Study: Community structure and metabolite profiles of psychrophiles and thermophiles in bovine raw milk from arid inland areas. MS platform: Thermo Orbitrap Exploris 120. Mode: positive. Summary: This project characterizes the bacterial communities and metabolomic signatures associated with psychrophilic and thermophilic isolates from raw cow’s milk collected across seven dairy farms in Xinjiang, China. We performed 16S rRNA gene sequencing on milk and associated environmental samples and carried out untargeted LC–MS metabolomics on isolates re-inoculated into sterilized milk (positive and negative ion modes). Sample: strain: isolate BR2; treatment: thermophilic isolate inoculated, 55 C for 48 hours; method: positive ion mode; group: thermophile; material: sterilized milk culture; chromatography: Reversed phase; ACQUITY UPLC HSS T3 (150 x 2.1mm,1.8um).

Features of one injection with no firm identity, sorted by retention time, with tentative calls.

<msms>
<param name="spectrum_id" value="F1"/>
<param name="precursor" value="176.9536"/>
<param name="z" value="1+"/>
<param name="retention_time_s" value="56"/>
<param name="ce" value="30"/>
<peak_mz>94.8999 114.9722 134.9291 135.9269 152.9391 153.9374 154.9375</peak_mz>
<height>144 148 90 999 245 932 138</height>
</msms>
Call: Reads as inorganic or metal-containing ion. The spectrum may be mixed.

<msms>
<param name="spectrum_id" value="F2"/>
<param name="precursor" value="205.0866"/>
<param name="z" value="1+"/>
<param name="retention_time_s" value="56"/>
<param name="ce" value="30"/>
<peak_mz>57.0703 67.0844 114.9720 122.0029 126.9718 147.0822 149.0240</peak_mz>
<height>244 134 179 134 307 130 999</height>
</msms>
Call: Composition C12H13O3+; not identified further.
Candidates for C12H14O4 [M+H-H2O]+, with the chance of each: Diethyl phthalate, CCOC(=O)c1ccccc1C(=O)OCC, p=0.30 | Monobutyl phthalate, CCCCOC(=O)c1ccccc1C(=O)O, p=0.07 | other, p=0.63
Annotated peaks: m/z 149.0240 C8H5O3+ loss of C4H8 | m/z 57.0703 C4H9+

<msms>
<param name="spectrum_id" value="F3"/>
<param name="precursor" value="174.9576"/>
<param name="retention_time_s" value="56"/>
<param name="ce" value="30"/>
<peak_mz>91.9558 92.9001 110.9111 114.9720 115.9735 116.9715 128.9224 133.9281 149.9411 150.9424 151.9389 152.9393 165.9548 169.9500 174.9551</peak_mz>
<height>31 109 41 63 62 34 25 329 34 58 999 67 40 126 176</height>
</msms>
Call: Reads as inorganic or metal-containing ion. The spectrum may be mixed.

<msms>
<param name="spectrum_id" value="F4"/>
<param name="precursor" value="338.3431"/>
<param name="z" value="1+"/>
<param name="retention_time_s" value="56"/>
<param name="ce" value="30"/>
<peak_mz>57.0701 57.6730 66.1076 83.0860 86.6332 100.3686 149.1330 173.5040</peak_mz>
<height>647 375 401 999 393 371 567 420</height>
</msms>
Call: Composition C22H44NO+; not identified further.
Candidates for C22H43NO [M+H]+, with the chance of each: N-Pentadecylcyclohexanecarboxamide, CCCCCCCCCCCCCCCNC(=O)C1CCCCC1, p=0.15 | 4-[(Z)-octadec-9-enyl]morpholine, CCCCCCCCC=CCCCCCCCCN1CCOCC1, p=0.04 | other, p=0.81
Annotated peaks: m/z 149.1330 C11H17+ | m/z 83.0860 C6H11+ | m/z 57.0701 C4H9+

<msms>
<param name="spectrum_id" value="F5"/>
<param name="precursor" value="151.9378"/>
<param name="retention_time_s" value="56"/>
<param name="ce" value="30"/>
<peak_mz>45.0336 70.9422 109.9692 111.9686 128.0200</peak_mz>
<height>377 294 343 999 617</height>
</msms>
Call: Reads as inorganic or metal-containing ion.

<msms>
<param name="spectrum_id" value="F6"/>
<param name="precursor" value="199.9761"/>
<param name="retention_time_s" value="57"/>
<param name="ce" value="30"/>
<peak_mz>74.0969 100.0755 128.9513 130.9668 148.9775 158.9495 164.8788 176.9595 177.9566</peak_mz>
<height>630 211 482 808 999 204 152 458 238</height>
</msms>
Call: Reads as inorganic or metal-containing ion. The spectrum may be mixed.

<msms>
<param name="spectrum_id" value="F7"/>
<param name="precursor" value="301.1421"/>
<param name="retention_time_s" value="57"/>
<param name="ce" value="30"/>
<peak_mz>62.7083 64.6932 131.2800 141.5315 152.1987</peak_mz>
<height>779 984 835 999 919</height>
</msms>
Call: Composition C16H22NaO4+; not identified further. Another ion of the same compound would help confirm this. Some main peaks are unassigned, so the spectrum may be mixed.

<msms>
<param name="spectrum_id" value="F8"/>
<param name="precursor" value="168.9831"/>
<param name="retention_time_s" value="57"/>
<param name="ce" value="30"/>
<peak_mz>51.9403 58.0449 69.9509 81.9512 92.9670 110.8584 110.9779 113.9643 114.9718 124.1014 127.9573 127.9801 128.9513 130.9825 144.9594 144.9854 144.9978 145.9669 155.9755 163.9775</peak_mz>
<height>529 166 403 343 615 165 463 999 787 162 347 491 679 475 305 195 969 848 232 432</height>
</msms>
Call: Reads as inorganic or metal-containing ion.

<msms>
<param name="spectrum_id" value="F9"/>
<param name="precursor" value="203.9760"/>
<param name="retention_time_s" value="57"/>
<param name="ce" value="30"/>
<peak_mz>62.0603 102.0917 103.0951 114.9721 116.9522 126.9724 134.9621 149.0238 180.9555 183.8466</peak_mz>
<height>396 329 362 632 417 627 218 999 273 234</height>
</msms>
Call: No formula scored well. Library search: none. The spectrum may be mixed.

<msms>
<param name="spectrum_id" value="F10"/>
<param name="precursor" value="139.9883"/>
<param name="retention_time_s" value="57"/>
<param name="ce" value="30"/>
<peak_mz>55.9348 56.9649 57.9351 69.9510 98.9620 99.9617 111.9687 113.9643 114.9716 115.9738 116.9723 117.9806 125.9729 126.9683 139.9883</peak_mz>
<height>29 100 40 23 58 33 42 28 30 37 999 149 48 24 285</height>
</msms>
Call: Reads as inorganic or metal-containing ion.

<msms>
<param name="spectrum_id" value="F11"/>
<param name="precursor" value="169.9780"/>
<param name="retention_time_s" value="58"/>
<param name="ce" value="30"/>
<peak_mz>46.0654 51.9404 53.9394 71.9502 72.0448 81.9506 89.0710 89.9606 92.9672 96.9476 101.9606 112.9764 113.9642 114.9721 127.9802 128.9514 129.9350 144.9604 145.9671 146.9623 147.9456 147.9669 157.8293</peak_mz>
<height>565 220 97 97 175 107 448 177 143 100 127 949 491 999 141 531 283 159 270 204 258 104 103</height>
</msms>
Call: Reads as inorganic or metal-containing ion. The spectrum may be mixed.

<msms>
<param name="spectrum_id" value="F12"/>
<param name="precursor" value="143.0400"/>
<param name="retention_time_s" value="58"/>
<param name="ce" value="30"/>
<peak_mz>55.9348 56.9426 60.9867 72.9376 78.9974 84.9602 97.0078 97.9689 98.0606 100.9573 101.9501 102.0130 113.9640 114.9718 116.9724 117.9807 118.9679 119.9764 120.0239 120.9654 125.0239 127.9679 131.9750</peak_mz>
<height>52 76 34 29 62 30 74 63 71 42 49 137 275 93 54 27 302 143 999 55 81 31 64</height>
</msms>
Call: Small ions: 98.0606 C5H8NO+. No formula scored well. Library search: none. The spectrum may be mixed.

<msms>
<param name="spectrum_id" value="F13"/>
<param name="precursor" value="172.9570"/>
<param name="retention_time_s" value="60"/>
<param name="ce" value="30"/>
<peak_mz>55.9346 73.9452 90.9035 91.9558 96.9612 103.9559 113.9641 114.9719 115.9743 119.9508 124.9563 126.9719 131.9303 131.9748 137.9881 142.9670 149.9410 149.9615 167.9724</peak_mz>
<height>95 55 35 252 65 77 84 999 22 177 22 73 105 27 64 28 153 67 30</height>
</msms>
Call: Reads as inorganic or metal-containing ion. The spectrum may be mixed.

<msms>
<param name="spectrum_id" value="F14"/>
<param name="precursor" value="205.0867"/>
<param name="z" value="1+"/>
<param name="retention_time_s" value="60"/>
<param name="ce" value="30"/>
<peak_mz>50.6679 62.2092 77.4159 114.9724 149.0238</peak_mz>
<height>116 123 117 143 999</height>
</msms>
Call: Composition C12H13O3+; not identified further. A better scan would help confirm this.
Candidates for C12H14O4 [M+H-H2O]+, with the chance of each: Monobutyl phthalate, CCCCOC(=O)c1ccccc1C(=O)O, p=0.13 | other, p=0.87
Annotated peaks: m/z 149.0238 C8H5O3+ loss of C4H8

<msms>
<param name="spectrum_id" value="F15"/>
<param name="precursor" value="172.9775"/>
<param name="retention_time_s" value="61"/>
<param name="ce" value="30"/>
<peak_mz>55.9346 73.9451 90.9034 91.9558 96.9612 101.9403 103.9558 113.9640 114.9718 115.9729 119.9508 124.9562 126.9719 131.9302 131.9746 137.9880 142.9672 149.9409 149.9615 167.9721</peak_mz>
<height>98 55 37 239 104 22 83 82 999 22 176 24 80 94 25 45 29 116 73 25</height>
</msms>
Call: Reads as inorganic or metal-containing ion.

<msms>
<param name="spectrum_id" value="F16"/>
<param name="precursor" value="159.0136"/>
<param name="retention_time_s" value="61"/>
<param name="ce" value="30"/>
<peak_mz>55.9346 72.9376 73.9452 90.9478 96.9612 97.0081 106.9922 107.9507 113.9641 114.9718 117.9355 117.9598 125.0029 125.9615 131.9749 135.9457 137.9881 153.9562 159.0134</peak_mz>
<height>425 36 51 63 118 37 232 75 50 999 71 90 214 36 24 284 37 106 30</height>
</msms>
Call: Reads as inorganic or metal-containing ion. The spectrum may be mixed.
